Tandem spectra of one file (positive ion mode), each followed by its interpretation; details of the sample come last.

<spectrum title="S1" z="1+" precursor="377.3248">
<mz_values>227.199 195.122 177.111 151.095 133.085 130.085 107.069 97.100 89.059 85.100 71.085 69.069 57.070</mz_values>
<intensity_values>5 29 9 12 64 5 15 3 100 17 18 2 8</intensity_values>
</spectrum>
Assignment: Tentatively 2-[2-[2-(2-tridecoxyethoxy)ethoxy]ethoxy]ethanol, CCCCCCCCCCCCCOCCOCCOCCOCCO or a related isomer (C21H44O5, [M+H]+). Estimated probability 0.57. tR 627 s.
Peaks:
- 195.122 C8H19O5+ loss of C13H26
- 151.095 C6H15O4+
- 107.069 C4H11O3+
- 85.100 C6H13+
- 71.085 C5H11+
- 57.070 C4H9+
Chance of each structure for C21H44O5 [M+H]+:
- 2-[2-[2-(2-tridecoxyethoxy)ethoxy]ethoxy]ethanol, CCCCCCCCCCCCCOCCOCCOCCOCCO 0.57
- not listed 0.43

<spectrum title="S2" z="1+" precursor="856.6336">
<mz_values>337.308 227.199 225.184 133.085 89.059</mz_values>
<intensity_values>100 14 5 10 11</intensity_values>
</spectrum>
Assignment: Ion C44H90NO14+, likely [M+NH4]+ of C44H86O14; structure open. A better scan would help confirm this. Estimated probability 0.73. tR 671 s.
Peaks:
- 337.308 C22H41O2+
- 227.199 C14H27O2+
- 225.184 C14H25O2+
- 133.085 C6H13O3+
- 89.059 C4H9O2+
Chance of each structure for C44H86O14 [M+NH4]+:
- CCCCCCCCCCCC(=O)OCCOCCOCCOCCOCCOCCOCCOCCOCCOCCOCCOC(=O)CCCCCCCCC 0.18
- CCCCCCCCCCCCCC(=O)OCCOCCOCCOCCOCCOCCOCCOCCOCCOCCOCCOC(=O)CCCCCCC (in silico) 0.12
- not listed 0.70

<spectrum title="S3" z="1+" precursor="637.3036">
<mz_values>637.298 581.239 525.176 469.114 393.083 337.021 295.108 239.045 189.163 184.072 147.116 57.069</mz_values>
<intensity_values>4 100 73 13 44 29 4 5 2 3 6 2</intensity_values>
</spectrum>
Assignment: Tentatively CC(C)(C)c1ccc(OP2(=O)OCC3(CO2)COP(=O)(Oc2ccc(C(C)(C)C)cc2C(C)(C)C)OC3)c(C(C)(C)C)c1 (C33H50O8P2, [M+H]+). A better scan would help confirm this. Estimated probability 0.60. tR 630 s.
Peaks:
- 637.298 precursor
- 581.239 C29H43O8P2+ loss of C4H8
- 525.176 C25H35O8P2+ loss of C8H16
- 469.114 C21H27O8P2+ loss of C12H24
- 393.083 C15H23O8P2+
- 337.021 C11H15O8P2+
- 295.108 C15H20O4P+
- 239.045 C11H12O4P+
- 147.116 C11H15+
Chance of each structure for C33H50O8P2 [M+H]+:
- CC(C)(C)c1ccc(OP2(=O)OCC3(CO2)COP(=O)(Oc2ccc(C(C)(C)C)cc2C(C)(C)C)OC3)c(C(C)(C)C)c1 0.60
- not listed 0.40

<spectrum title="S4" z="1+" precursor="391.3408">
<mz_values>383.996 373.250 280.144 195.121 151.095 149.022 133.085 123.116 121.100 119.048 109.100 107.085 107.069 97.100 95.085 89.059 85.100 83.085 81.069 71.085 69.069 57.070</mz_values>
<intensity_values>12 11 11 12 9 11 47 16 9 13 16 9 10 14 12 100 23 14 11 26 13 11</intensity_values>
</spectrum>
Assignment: Ion C22H47O5+, likely [M+H]+ of C22H46O5; structure open. A better scan would help confirm this. Estimated probability 0.87. tR 644 s.
Peaks:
- 195.121 C8H19O5+ loss of C14H28
- 151.095 C6H15O4+
- 123.116 C9H15+
- 121.100 C9H13+
- 109.100 C8H13+
- 107.085 C8H11+
- 107.069 C4H11O3+
- 97.100 C7H13+
- 95.085 C7H11+
- 85.100 C6H13+
- 83.085 C6H11+
- 81.069 C6H9+
- 71.085 C5H11+
- 69.069 C5H9+
- 57.070 C4H9+
Chance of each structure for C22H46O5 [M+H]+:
- 2-[2-[2-(2-tetradecoxyethoxy)ethoxy]ethoxy]ethanol, CCCCCCCCCCCCCCOCCOCCOCCOCCO 0.35
- not listed 0.65

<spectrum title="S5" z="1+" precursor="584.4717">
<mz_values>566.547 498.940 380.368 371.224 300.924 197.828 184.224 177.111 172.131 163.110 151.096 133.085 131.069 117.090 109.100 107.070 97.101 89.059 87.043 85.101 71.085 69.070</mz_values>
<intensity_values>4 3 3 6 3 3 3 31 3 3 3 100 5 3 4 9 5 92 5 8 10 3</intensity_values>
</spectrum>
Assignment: Tentatively CCCCCCCCCCCCCCOCCOCCOCCOCCOCCOCCOCCOCCO or a related isomer (C30H62O9, [M+NH4]+). Estimated probability 0.57. tR 641 s.
Peaks:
- 371.224 C16H35O9+
- 177.111 C8H17O4+
- 133.085 C6H13O3+
- 131.069 C6H11O3+
- 109.100 C8H13+
- 107.070 C4H11O3+
- 97.101 C7H13+
- 89.059 C4H9O2+
- 87.043 C4H7O2+
- 85.101 C6H13+
- 71.085 C5H11+
Chance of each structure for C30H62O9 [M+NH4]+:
- CCCCCCCCCCCCCCOCCOCCOCCOCCOCCOCCOCCOCCO 0.57
- not listed 0.43

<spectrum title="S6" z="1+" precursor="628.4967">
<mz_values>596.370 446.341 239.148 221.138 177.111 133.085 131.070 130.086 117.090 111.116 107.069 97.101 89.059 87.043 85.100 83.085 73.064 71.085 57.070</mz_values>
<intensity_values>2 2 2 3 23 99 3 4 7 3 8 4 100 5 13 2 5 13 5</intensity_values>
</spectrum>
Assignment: Ion C32H70NO10+, likely [M+NH4]+ of C32H66O10; structure open. Estimated probability 0.96. tR 639 s.
Peaks:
- 177.111 C8H17O4+
- 133.085 C6H13O3+
- 117.090 C6H13O2+
- 107.069 C4H11O3+
- 89.059 C4H9O2+
- 87.043 C4H7O2+
- 85.100 C6H13+
- 73.064 C4H9O+
- 71.085 C5H11+
- 57.070 C4H9+
Chance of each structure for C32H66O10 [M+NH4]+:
- CCCCCCCCCCCCCCOCCOCCOCCOCCOCCOCCOCCOCCOCCO 0.30
- not listed 0.70

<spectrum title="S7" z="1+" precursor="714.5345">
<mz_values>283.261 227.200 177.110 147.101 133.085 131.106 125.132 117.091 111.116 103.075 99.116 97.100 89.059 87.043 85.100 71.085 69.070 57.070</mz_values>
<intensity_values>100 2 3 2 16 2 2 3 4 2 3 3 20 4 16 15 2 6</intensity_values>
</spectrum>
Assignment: Tentatively CCCCCCCCCCCCCCCC(=O)OCCOCCOCCOCCOCCOCCOCCOCCOCCOCCO or a related isomer (C36H72O12, [M+NH4]+). Estimated probability 0.61. tR 648 s.
Peaks:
- 283.261 C18H35O2+
- 133.085 C6H13O3+
- 89.059 C4H9O2+
- 85.100 C6H13+
- 71.085 C5H11+
- 57.070 C4H9+
Chance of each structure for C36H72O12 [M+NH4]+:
- CCCCCCCCCCCCCCCC(=O)OCCOCCOCCOCCOCCOCCOCCOCCOCCOCCO 0.61
- not listed 0.39

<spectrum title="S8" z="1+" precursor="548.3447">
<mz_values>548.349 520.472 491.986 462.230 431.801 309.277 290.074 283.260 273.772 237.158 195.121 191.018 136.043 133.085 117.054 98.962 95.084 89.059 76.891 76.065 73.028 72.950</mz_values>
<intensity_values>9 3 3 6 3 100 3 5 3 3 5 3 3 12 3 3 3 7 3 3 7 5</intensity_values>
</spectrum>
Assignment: By mass alone: 133.085 C6H13O3+, 89.059 C4H9O2+, 73.028 C3H5O2+. tR 660 s.

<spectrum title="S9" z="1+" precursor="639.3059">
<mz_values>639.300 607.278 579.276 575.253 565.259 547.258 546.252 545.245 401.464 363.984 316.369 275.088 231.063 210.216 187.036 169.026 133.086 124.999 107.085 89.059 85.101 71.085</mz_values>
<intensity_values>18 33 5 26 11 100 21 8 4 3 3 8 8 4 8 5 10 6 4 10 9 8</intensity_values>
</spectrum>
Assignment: Neutral losses: CH4O to 607.278. By mass alone: 89.059 C4H9O2+, 85.101 C6H13+, 71.085 C5H11+. tR 669 s.

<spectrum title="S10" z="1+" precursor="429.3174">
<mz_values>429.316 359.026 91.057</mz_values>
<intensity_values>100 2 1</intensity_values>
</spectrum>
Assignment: Composition C22H46NaO6+; not identified further. Another ion of the same compound would help confirm this. tR 657 s.

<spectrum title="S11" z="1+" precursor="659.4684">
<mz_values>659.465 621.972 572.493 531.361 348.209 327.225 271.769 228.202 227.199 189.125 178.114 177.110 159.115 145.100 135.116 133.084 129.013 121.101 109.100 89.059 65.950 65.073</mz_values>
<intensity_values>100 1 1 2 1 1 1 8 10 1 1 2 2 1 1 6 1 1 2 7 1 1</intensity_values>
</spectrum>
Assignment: Tentatively CCCCCCCCCCCCCCCCCC(=O)OCCOCCOCCOCCOCCOCCOCCOCCO or a related isomer (C34H68O10, [M+Na]+). Another ion of the same compound would help confirm this. Estimated probability 0.58. tR 673 s.
Peaks:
- 659.465 precursor
- 227.199 C14H27O2+
- 159.115 C12H15+
- 145.100 C11H13+
- 135.116 C10H15+
- 121.101 C9H13+
- 109.100 C8H13+

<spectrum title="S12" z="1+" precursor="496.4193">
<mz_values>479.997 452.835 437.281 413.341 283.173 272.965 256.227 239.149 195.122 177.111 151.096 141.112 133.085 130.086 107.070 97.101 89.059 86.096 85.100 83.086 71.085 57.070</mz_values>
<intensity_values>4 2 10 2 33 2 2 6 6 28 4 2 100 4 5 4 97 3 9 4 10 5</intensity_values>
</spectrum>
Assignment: Ion C26H58NO7+, likely [M+NH4]+ of C26H54O7; structure open. Estimated probability 0.88. tR 643 s.
Peaks:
- 283.173 C12H27O7+
- 107.070 C4H11O3+
- 97.101 C7H13+
- 85.100 C6H13+
- 71.085 C5H11+
- 57.070 C4H9+
Chance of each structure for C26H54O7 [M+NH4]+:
- 3,6,9,12,15,18-Hexaoxadotriacontan-1-ol, CCCCCCCCCCCCCCOCCOCCOCCOCCOCCOCCO 0.30
- CCCCCCCCCCCCC(C)OCCOCCOCCOCCOCCOCCO (in silico) 0.07
- not listed 0.63

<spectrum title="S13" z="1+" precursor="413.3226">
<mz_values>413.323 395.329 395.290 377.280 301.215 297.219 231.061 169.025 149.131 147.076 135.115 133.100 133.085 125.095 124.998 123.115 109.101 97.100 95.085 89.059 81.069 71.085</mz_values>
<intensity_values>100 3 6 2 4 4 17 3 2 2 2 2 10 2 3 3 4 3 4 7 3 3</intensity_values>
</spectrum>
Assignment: By mass alone: 149.131 C11H17+, 135.115 C10H15+, 133.100 C10H13+, 133.085 C6H13O3+, 123.115 C9H15+, 109.101 C8H13+, 95.085 C7H11+, 89.059 C4H9O2+, 81.069 C6H9+, 71.085 C5H11+. Commonly read as 133.085 (polyethylene glycol unit), 89.059 (polyethylene glycol unit), though other structures fit. tR 645 s.

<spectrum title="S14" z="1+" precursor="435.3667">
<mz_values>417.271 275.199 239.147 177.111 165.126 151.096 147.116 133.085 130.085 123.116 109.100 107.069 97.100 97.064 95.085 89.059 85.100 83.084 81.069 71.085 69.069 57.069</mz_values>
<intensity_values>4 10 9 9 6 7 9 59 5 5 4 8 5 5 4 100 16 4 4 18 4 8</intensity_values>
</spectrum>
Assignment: Tentatively CCCCCCCCCCCCCCOCCOCCOCCOCCOCCO or a related isomer (C24H50O6, [M+H]+). Likely class: Organooxygen compounds. Estimated probability 0.51. tR 643 s.
Peaks:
- 239.147 C10H23O6+ loss of C14H28
- 165.126 C11H17O+
- 151.096 C6H15O4+
- 147.116 C11H15+
- 123.116 C9H15+
- 107.069 C4H11O3+
- 97.100 C7H13+
- 97.064 C6H9O+
- 85.100 C6H13+
- 83.084 C6H11+
- 81.069 C6H9+
- 71.085 C5H11+
- 57.069 C4H9+
Chance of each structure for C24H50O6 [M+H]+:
- CCCCCCCCCCCCCCOCCOCCOCCOCCOCCO 0.51
- not listed 0.49

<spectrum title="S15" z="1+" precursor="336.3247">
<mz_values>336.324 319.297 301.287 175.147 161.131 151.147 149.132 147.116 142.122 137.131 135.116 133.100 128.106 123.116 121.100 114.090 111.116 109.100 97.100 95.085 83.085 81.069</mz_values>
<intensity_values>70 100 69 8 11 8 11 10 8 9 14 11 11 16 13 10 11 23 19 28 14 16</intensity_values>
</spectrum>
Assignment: Tentatively the lipid FA 22:2 amide (C22H41NO, [M+H]+). Estimated probability 0.63. tR 639 s.
Peaks:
- 336.324 precursor
- 319.297 C22H39O+ loss of NH3
- 301.287 C22H37+ loss of H2O + NH3
- 175.147 C13H19+ loss of C9H23NO
- 161.131 C12H17+ loss of C10H25NO
- 151.147 C11H19+ loss of C11H23NO
- 149.132 C11H17+ loss of C11H25NO
- 147.116 C11H15+ loss of C11H27NO
- 142.122 C8H16NO+ loss of C14H26
- 137.131 C10H17+ loss of C12H25NO
- 135.116 C10H15+
- 133.100 C10H13+
- 128.106 C7H14NO+
- 123.116 C9H15+
- 121.100 C9H13+
- 114.090 C6H12NO+
- 111.116 C8H15+
- 109.100 C8H13+
- 97.100 C7H13+
- 95.085 C7H11+
- 83.085 C6H11+
- 81.069 C6H9+

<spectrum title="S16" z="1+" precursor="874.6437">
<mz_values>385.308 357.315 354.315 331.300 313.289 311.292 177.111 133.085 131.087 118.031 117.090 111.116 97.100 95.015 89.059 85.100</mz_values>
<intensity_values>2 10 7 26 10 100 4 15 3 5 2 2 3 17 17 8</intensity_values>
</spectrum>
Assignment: Ion C44H92NO15+, likely [M+NH4]+ of C44H88O15; structure open. A better scan would help confirm this. Estimated probability 0.83. tR 669 s.
Peaks:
- 311.292 C20H39O2+
- 133.085 C6H13O3+
- 89.059 C4H9O2+
- 85.100 C6H13+
Chance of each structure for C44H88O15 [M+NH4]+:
- CCCCCCCCCCCCCCCCCC(=O)OCCOCCOCCOCCOCCOCCOCCOCCOCCOCCOCCOCCOCCO (in silico) 0.17
- not listed 0.83

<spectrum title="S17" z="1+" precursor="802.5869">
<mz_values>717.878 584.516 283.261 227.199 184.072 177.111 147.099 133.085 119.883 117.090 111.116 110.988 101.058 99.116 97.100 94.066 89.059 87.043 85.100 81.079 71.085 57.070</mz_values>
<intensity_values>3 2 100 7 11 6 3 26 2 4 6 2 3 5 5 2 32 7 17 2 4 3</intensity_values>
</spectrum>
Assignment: Ion C40H84NO14+, likely [M+NH4]+ of C40H80O14; structure open. Estimated probability 0.82. tR 646 s.
Peaks:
- 283.261 C18H35O2+
- 227.199 C14H27O2+
- 184.072 C9H12O4+•
- 177.111 C8H17O4+
- 133.085 C6H13O3+
- 111.116 C8H15+
- 99.116 C7H15+
- 97.100 C7H13+
- 89.059 C4H9O2+
- 87.043 C4H7O2+
- 85.100 C6H13+
- 71.085 C5H11+
Chance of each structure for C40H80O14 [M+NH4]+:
- CCCCCCCCCCCCCCCC(=O)OCCOCCOCCOCCOCCOCCOCCOCCOCCOCCOCCOCCO 0.43
- CCCCCCCCC(CCCCCC)C(=O)OCCOCCOCCOCCOCCOCCOCCOCCOCCOCCOCCOCCO 0.04
- not listed 0.53

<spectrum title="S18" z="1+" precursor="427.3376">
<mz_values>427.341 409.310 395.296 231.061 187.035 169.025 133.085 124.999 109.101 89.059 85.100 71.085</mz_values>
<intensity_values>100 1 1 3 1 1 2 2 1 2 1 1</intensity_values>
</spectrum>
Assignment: By mass alone: 133.085 C6H13O3+, 89.059 C4H9O2+, 85.100 C6H13+, 71.085 C5H11+. Commonly read as 133.085 (polyethylene glycol unit), 89.059 (polyethylene glycol unit), though other structures fit. Ranked ion formulas (unconfirmed): C23H48NaO5+, score 0.15. tR 639 s.

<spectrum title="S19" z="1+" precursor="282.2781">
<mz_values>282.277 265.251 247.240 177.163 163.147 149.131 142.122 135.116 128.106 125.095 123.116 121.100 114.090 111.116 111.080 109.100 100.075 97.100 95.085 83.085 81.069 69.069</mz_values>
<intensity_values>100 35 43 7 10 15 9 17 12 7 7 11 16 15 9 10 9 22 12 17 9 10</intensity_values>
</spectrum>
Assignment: Tentatively the lipid FA 18:1 amide (C18H35NO, [M+H]+). Estimated probability 0.52. tR 633 s.
Peaks:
- 282.277 precursor
- 265.251 C18H33O+ loss of NH3
- 247.240 C18H31+ loss of H2O + NH3
- 149.131 C11H17+ loss of C7H19NO
- 142.122 C8H16NO+ loss of C10H20
- 135.116 C10H15+ loss of C8H21NO
- 128.106 C7H14NO+ loss of C11H22
- 125.095 C8H13O+ loss of C10H23N
- 123.116 C9H15+ loss of C9H21NO
- 121.100 C9H13+ loss of C9H23NO
- 114.090 C6H12NO+ loss of C12H24
- 111.116 C8H15+ loss of C10H21NO
- 111.080 C7H11O+ loss of C11H25N
- 109.100 C8H13+ loss of C10H23NO
- 100.075 C5H10NO+ loss of C13H26
- 97.100 C7H13+ loss of C11H23NO
- 95.085 C7H11+ loss of C11H25NO
- 83.085 C6H11+ loss of C12H25NO
- 81.069 C6H9+
- 69.069 C5H9+

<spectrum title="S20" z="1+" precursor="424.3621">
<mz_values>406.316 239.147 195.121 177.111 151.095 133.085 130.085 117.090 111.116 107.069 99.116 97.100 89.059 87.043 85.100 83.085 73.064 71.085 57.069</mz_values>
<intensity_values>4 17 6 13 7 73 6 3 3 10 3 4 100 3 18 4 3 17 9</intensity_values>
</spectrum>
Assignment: Tentatively Laureth-5, CCCCCCCCCCCCOCCOCCOCCOCCOCCO or a related isomer (C22H46O6, [M+NH4]+). Estimated probability 0.68. tR 654 s.
Peaks:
- 239.147 C10H23O6+ loss of C12H27N
- 195.121 C8H19O5+
- 151.095 C6H15O4+
- 107.069 C4H11O3+
- 85.100 C6H13+
- 71.085 C5H11+
- 57.069 C4H9+
Chance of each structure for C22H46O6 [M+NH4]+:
- Laureth-5, CCCCCCCCCCCCOCCOCCOCCOCCOCCO 0.68
- CCCCCC(C)CCCCCOCCOCCOCCOCCOCCO 0.07
- CCCCCCCCC(C)CCOCCOCCOCCOCCOCCO 0.06
- CCCCCCC(C)CCCCOCCOCCOCCOCCOCCO 0.03
- not listed 0.16

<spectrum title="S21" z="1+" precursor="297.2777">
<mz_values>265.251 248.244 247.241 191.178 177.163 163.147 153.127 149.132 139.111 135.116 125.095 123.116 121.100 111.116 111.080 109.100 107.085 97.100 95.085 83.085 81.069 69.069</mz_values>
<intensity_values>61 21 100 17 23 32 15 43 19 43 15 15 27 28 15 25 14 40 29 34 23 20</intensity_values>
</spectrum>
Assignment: Ion C19H37O2+, likely [M+H]+ of C19H36O2; structure open. Estimated probability 0.83. tR 637 s.
Peaks:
- 265.251 C18H33O+ loss of CH4O
- 247.241 C18H31+ loss of CH6O2
- 163.147 C12H19+ loss of C7H18O2
- 153.127 C10H17O+ loss of C9H20O
- 149.132 C11H17+ loss of C8H20O2
- 139.111 C9H15O+ loss of C10H22O
- 135.116 C10H15+ loss of C9H22O2
- 125.095 C8H13O+ loss of C11H24O
- 123.116 C9H15+ loss of C10H22O2
- 121.100 C9H13+ loss of C10H24O2
- 111.116 C8H15+ loss of C11H22O2
- 111.080 C7H11O+ loss of C12H26O
- 109.100 C8H13+ loss of C11H24O2
- 107.085 C8H11+ loss of C11H26O2
- 97.100 C7H13+
- 95.085 C7H11+
- 83.085 C6H11+
- 81.069 C6H9+
- 69.069 C5H9+

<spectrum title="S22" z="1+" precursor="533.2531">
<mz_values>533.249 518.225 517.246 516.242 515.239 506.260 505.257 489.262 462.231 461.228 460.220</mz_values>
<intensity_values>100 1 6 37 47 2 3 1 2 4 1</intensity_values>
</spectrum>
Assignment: Ion formula probably C33H33N4O3+. Estimated probability 0.66. tR 648 s.
Peaks:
- 533.249 precursor
- 515.239 C33H31N4O2+ loss of H2O
- 505.257 C32H33N4O2+ loss of CO
Chance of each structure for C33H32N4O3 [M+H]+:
- C=CC1=C(C)C2=NC1=CC1=NC(=CC3=C(C)C4=C(O)C5(O)C(=O)CCC6C(=C5C4=N3)NC(=C2)C6C)C(CC)=C1C 0.15
- not listed 0.85

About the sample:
Source given for the study: environmental samples
Mass spectrometer: LTQ Orbitrap Elite
Study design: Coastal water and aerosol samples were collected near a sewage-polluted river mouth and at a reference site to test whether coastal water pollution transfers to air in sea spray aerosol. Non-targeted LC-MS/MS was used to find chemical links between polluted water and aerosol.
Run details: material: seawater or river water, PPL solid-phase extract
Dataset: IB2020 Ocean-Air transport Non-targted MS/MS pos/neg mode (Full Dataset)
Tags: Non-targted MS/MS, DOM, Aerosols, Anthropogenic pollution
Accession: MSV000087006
